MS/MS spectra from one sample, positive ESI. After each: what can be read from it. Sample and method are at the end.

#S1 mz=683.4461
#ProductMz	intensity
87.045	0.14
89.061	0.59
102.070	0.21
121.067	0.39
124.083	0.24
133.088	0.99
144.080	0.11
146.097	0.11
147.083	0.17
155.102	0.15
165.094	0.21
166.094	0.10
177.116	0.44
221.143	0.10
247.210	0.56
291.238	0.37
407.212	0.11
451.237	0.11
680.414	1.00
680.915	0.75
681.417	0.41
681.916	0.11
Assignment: By mass alone: 89.061 C4H9O2+, 87.045 C4H7O2+. tR 419 s.

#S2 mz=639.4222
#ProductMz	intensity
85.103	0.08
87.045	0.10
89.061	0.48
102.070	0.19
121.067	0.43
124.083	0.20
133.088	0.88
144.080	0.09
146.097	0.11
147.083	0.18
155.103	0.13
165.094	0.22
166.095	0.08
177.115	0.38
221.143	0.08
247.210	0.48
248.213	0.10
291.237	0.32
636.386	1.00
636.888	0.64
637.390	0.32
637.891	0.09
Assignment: By mass alone: 89.061 C4H9O2+, 87.045 C4H7O2+, 85.103 C6H13+. tR 419 s.

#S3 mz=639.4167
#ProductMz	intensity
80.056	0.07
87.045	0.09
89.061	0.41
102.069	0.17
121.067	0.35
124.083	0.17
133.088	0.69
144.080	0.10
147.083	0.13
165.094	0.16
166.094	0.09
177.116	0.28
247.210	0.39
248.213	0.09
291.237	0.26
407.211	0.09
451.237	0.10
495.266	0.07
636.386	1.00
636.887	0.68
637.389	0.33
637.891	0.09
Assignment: By mass alone: 89.061 C4H9O2+, 87.045 C4H7O2+. tR 420 s.

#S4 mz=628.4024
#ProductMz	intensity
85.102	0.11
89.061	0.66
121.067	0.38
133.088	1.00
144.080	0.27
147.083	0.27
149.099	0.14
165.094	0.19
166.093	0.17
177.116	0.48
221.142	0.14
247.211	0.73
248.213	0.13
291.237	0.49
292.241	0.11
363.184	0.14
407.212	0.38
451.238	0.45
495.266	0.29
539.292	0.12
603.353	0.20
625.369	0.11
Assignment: By mass alone: 89.061 C4H9O2+, 85.102 C6H13+. tR 421 s.

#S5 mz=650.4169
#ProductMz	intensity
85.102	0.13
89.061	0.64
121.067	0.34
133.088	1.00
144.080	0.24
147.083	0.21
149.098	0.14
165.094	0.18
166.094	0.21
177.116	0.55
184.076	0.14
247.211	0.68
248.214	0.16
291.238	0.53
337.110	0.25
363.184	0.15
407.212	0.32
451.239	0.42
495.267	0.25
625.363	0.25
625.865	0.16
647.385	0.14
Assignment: By mass alone: 89.061 C4H9O2+, 85.102 C6H13+. tR 421 s.

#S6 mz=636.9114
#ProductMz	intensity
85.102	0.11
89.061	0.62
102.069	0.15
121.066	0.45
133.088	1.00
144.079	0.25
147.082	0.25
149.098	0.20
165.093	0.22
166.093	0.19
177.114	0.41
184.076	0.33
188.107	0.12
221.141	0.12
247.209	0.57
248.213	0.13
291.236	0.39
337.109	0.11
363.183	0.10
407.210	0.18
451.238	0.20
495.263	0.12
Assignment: By mass alone: 89.061 C4H9O2+, 85.102 C6H13+. tR 424 s.

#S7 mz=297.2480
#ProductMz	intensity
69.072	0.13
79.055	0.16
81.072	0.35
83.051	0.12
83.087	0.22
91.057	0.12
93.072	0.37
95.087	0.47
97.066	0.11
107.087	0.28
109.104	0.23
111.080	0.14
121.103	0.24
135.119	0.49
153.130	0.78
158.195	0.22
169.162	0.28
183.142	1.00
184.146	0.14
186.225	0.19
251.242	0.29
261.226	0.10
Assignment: Losses from the precursor: 2 H2O to 261.226, CH2O2 to 251.242. By mass alone: 95.087 C7H11+, 93.072 C7H9+, 83.087 C6H11+, 83.051 C5H7O+, 81.072 C6H9+, 79.055 C6H7+, 69.072 C5H9+. tR 427 s.

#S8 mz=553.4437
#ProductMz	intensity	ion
71.089	0.04
85.103	0.15
87.042	0.04
89.062	0.50
113.136	0.06
117.095	0.03
121.067	0.06	C8H9O+
133.089	0.73
134.091	0.05
177.116	0.25
221.144	0.06
261.119	0.04
261.227	0.06
277.106	0.04
305.255	0.03
333.200	0.05
371.238	0.07	C15H35N2O8+
407.209	0.04
527.327	0.05
550.359	0.05
551.367	1.00
551.855	0.05
Assignment: Ion formula probably C28H61N2O8+. This ion alone may not settle the call. (p = 0.84). tR 439 s.

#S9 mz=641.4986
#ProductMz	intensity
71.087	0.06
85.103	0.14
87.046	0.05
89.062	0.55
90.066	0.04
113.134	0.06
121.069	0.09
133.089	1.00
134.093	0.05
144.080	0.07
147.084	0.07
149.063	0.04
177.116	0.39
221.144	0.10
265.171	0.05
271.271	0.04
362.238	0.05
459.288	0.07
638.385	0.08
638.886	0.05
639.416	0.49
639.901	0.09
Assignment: By mass alone: 113.134 C8H17+, 89.062 C4H9O2+, 85.103 C6H13+, 71.087 C5H11+. tR 439 s.

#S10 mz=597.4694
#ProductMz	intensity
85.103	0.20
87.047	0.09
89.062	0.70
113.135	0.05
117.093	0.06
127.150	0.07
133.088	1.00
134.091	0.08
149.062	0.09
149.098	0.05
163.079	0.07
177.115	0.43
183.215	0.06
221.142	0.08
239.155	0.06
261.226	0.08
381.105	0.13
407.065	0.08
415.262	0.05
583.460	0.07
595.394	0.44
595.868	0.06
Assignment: By mass alone: 127.150 C9H19+, 89.062 C4H9O2+, 85.103 C6H13+. tR 440 s.

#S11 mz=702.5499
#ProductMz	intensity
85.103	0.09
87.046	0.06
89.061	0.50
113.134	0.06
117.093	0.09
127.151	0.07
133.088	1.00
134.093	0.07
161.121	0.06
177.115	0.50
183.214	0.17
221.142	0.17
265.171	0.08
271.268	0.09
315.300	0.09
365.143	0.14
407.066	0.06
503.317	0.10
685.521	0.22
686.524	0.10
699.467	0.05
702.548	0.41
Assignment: Losses from the precursor: NH3 to 685.521. By mass alone: 113.134 C8H17+, 89.061 C4H9O2+, 87.046 C4H7O2+, 85.103 C6H13+. tR 444 s.

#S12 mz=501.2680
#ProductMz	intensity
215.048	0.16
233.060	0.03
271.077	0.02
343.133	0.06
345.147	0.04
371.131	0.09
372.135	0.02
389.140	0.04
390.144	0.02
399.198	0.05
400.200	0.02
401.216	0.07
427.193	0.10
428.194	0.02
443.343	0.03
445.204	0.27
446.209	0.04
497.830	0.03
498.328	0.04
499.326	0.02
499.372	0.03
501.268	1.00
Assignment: Losses from the precursor: C4H8 to 445.204. Candidate ion formulas, none certain: C28H38KN4O2+ 0.41. tR 447 s.

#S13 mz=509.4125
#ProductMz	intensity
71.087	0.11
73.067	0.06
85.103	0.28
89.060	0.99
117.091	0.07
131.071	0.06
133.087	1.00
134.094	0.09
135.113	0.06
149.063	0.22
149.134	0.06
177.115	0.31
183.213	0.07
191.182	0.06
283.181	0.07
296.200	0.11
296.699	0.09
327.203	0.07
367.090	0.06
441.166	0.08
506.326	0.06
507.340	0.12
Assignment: By mass alone: 149.134 C11H17+, 89.060 C4H9O2+, 85.103 C6H13+, 73.067 C4H9O+, 71.087 C5H11+. tR 457 s.

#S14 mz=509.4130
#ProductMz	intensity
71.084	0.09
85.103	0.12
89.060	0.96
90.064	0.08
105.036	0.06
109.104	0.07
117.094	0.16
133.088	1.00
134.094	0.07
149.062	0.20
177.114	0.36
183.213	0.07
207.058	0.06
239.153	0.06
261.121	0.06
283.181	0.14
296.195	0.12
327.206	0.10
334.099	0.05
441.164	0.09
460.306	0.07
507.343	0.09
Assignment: By mass alone: 89.060 C4H9O2+, 85.103 C6H13+, 71.084 C5H11+. tR 458 s.

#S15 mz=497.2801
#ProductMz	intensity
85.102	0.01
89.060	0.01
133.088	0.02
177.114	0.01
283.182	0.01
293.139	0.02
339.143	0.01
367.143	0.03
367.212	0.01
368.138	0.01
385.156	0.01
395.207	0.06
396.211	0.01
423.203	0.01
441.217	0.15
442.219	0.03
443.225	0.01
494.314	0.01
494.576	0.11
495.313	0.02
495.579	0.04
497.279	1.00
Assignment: Losses from the precursor: C4H8 to 441.217. By mass alone: 89.060 C4H9O2+, 85.102 C6H13+. tR 464 s.

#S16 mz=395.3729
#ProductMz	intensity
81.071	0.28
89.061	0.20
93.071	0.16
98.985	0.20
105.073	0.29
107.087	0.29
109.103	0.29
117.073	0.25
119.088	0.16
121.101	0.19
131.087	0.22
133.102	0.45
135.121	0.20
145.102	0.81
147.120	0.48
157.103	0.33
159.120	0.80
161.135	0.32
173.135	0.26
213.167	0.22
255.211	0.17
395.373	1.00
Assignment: By mass alone: 109.103 C8H13+, 107.087 C8H11+, 93.071 C7H9+, 89.061 C4H9O2+, 81.071 C6H9+. tR 470 s.

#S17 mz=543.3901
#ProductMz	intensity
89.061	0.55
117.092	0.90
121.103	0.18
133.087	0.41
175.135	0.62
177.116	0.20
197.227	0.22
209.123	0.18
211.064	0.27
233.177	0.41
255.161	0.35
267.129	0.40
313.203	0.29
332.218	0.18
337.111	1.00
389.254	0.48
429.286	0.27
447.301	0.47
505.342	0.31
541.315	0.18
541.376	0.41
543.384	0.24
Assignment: By mass alone: 121.103 C9H13+, 89.061 C4H9O2+. tR 474 s.

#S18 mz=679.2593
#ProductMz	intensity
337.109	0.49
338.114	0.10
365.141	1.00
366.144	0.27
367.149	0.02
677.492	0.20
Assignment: Candidate ion formulas, none certain: C33H43O15+ 0.34; C31H44NaO15+ 0.09. tR 479 s.

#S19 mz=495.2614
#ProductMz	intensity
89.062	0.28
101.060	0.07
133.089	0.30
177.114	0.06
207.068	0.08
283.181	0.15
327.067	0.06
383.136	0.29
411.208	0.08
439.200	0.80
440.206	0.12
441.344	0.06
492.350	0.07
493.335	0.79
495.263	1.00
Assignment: Tentatively tris(4-tert-butylphenyl) phosphate, CC(C)(C)c1ccc(OP(=O)(Oc2ccc(C(C)(C)C)cc2)Oc2ccc(C(C)(C)C)cc2)cc1 (C30H39O4P, [M+H]+). tR 481 s.

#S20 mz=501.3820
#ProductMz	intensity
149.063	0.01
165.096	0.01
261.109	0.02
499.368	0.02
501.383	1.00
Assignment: Ion formula probably C26H54NaO7+. This ion alone may not settle the call. tR 483 s.

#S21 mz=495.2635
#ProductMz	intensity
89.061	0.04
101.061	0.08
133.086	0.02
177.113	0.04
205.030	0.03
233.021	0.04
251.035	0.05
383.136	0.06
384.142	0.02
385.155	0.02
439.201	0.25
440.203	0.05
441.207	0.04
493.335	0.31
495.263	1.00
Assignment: Ion formula probably C30H40O4P+. This scan alone may not settle the call. tR 484 s.

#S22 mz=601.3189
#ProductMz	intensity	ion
159.020	0.01
177.031	0.03
179.070	0.13
180.074	0.01
215.047	0.01
259.038	0.16
260.041	0.01
315.101	0.40
316.105	0.05
427.192	0.02
443.186	0.04
445.201	0.02
471.181	0.10	C20H33NaO9P+
472.184	0.02
499.250	0.11
500.253	0.03
501.264	0.05
527.244	0.16	C24H41NaO9P+ (loss of C4H10O)
528.248	0.04
545.255	0.17	C24H43NaO10P+ (loss of C4H8)
546.259	0.04
601.319	1.00	precursor
Assignment: Ion C28H51NaO10P+, likely [M+Na]+ of C28H51O10P; structure open. This scan alone may not settle the call. (p = 0.71). tR 495 s.

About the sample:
Organism or sample type: Homo sapiens
MS platform: maXis
Preparation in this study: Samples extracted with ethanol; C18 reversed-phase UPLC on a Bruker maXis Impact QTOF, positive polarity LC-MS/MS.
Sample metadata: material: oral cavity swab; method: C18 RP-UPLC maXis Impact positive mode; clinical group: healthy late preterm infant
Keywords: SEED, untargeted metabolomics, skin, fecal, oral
